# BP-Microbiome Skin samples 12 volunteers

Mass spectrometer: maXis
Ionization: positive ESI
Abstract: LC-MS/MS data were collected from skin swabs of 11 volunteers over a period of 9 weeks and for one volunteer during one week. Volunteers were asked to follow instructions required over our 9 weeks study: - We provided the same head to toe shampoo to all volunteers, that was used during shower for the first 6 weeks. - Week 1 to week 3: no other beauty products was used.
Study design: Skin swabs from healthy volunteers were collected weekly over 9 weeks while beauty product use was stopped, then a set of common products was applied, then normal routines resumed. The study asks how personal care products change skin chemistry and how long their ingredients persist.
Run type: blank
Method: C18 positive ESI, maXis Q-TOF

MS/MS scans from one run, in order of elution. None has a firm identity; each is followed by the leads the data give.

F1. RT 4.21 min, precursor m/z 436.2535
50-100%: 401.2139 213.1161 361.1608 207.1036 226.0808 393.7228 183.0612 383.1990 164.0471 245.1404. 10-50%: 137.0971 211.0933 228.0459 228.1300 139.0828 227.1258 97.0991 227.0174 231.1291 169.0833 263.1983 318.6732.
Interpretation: The ion is C20H38NO9+. A better scan would help confirm this.

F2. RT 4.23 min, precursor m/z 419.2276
50-100%: 401.2152 [C20H33O8+ loss of H2O] 227.1278 [C12H19O4+ loss of C8H16O5] 402.2214. 10-50%: 171.0991 232.1249 245.1369 [C12H21O5+ loss of C8H14O4] 157.0848 [C8H13O3+] 231.1219 [C11H19O5+ loss of C9H16O4] 384.2074 383.2048 [C20H31O7+ loss of 2 H2O] 111.0780 125.0958 [C8H13O+] 213.1135 [C11H17O4+] 97.1000 [C7H13+] 189.1113 [C9H17O4+] 214.1154 387.2320 153.0923 [C9H13O2+] 228.1284 263.0996 217.1429 [C11H21O4+] 129.0894.
Interpretation: Best ion formula, uncertain: C20H35O9+.

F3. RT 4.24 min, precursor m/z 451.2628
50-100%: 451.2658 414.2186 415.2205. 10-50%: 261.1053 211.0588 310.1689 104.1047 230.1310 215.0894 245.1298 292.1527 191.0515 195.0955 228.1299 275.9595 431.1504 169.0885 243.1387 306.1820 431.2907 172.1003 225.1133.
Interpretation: Unknown.

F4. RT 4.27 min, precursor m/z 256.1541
50-100%: 163.0764 [C10H11O2+ loss of C3H11NO2] 239.1281 [C13H19O4+ loss of NH3]. 10-50%: 117.0919 [C6H13O2+ loss of C7H9NO2] 105.0339 [C7H5O+ loss of C6H17NO3] 99.0837 133.0838 165.0340 209.0650 135.0472 83.0844 [C6H11+ loss of C7H11NO4] 137.0971 [C9H13O+ loss of C4H9NO3] 164.0802. 0-10%: 151.1059 106.0406 163.0048 195.1427 239.1750 217.0766 139.0734 135.1119.
Interpretation: Best ion formula, uncertain: C13H22NO4+. A better scan would help confirm this.

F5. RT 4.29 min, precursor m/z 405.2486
50-100%: 387.2373 [C20H35O7+ loss of H2O]. 10-50%: 388.2422 245.1376 [C12H21O5+ loss of C8H16O3] 217.1440 [C11H21O4+ loss of C9H16O4] 227.1277 [C12H19O4+ loss of C8H18O4] 369.2277 [C20H33O6+ loss of 2 H2O]. 0-10%: 189.1121 [C9H17O4+] 389.2414 97.1017 [C7H13+] 125.0949 [C8H13O+] 171.1023 [C9H15O3+] 216.0966 403.2110 224.8213 139.1133 108.0893 372.3881 101.0984 405.2542 163.1115 [C11H15O+] 193.0490 [C10H9O4+] 381.1977.
Interpretation: Best ion formula, uncertain: C20H37O8+.

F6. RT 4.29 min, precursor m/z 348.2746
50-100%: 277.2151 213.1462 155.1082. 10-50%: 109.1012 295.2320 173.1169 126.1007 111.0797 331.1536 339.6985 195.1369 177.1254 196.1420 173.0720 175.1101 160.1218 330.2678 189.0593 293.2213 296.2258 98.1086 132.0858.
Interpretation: Best ion formula, uncertain: C18H38NO5+. Much of the strong signal is not assigned to this ion.

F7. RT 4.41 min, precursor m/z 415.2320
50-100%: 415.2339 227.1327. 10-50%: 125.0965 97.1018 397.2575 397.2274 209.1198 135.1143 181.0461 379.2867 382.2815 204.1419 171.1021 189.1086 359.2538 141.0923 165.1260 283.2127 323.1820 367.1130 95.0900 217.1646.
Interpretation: Best ion formula, uncertain: C21H35O8+. This ion alone may not settle the call. Much of the strong signal is not assigned to this ion.

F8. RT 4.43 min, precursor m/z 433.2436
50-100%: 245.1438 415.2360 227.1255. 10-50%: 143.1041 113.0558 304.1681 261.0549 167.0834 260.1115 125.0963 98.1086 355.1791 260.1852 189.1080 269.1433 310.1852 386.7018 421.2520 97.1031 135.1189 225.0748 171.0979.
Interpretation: The ion is C21H37O9+. A better scan would help confirm this. Much of the strong signal is not assigned to this ion.

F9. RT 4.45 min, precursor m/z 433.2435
50-100%: 227.1284 [C12H19O4+] 415.2333 [C21H35O8+ loss of H2O] 245.1375 [C12H21O5+ loss of C9H16O4] 416.2325. 10-50%: 397.2279 189.1122 [C9H17O4+] 143.1033 398.2268 400.2783 112.0813 171.1003 [C9H15O3+] 263.1435 172.1064 125.0973 [C8H13O+] 246.1381 369.2298 [C20H33O6+ loss of CH2O2 + H2O] 261.1255. 0-10%: 379.2284 330.1088 417.2373 109.1002 [C8H13+] 97.1032.
Interpretation: Best ion formula, uncertain: C21H37O9+.

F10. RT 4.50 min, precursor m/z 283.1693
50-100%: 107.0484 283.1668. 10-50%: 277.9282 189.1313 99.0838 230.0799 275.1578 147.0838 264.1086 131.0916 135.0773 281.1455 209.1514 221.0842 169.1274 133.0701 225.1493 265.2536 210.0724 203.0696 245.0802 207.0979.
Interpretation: Best ion formula, uncertain: C19H23O2+. Much of the strong signal is not assigned to this ion.

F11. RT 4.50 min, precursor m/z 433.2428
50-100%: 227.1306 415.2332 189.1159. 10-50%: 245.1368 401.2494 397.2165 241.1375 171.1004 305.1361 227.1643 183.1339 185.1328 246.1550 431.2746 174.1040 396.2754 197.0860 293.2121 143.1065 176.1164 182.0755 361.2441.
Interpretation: The ion is C21H37O9+. A better scan would help confirm this. Much of the strong signal is not assigned to this ion.

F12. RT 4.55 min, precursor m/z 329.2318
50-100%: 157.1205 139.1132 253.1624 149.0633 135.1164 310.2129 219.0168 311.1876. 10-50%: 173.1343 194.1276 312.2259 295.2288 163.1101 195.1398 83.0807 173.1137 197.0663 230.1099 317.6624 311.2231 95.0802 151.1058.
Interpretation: Best ion formula, uncertain: C18H33O5+. Much of the strong signal is not assigned to this ion.

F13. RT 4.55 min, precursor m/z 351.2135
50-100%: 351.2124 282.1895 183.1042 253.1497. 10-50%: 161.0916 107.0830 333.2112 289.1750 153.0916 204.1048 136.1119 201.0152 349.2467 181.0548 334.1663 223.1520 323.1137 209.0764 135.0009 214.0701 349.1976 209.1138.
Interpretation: Best ion formula, uncertain: C18H32NaO5+. This ion alone may not settle the call. Much of the strong signal is not assigned to this ion.

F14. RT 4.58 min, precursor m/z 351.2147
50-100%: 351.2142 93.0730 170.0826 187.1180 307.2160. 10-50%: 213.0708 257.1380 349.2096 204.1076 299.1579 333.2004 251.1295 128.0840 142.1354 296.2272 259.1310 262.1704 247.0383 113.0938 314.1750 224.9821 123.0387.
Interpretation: Best ion formula, uncertain: C18H32NaO5+. This ion alone may not settle the call. Much of the strong signal is not assigned to this ion.

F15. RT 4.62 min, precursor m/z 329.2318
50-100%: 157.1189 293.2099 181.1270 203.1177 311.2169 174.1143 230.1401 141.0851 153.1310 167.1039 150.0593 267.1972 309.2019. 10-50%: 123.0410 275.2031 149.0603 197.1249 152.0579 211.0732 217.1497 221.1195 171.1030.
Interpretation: Best ion formula, uncertain: C18H33O5+. A better scan would help confirm this. Much of the strong signal is not assigned to this ion.

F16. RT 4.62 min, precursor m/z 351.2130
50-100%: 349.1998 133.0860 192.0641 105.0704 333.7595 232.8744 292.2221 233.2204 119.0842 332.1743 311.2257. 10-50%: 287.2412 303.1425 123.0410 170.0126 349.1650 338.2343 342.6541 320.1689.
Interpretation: Losses from the precursor: CH5N to 320.1689. Small ions: 105.0704 C8H9+.

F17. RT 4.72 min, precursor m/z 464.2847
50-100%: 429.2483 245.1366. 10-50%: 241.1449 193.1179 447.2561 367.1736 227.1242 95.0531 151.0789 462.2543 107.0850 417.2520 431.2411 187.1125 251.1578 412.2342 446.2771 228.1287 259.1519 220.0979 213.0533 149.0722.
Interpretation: Losses from the precursor: NH3 to 447.2561, H2O + NH3 to 429.2483.

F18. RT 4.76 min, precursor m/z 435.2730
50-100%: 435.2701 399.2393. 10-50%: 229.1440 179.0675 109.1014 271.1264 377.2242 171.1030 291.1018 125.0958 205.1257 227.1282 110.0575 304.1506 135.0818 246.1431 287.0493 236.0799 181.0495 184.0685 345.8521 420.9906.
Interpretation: Small ions: 109.1014 C8H13+.

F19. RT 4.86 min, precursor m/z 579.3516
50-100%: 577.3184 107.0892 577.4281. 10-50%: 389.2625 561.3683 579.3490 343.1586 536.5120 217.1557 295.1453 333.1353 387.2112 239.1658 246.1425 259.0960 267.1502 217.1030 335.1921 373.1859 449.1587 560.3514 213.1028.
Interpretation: Best ion formula, uncertain: C27H56KO10+. This ion alone may not settle the call.

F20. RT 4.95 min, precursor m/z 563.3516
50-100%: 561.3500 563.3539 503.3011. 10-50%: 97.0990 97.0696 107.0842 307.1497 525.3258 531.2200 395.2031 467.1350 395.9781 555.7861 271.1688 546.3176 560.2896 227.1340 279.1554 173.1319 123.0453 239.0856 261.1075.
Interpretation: No confident match or formula.

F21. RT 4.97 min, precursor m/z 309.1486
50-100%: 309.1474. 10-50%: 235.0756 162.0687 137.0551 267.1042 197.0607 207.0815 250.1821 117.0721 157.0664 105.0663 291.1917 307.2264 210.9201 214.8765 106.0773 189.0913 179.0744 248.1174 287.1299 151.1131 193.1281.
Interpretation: Best ion formula, uncertain: C20H21O3+.

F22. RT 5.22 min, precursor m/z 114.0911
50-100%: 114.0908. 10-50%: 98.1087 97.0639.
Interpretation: The ion is C6H12NO+. A better scan would help confirm this.
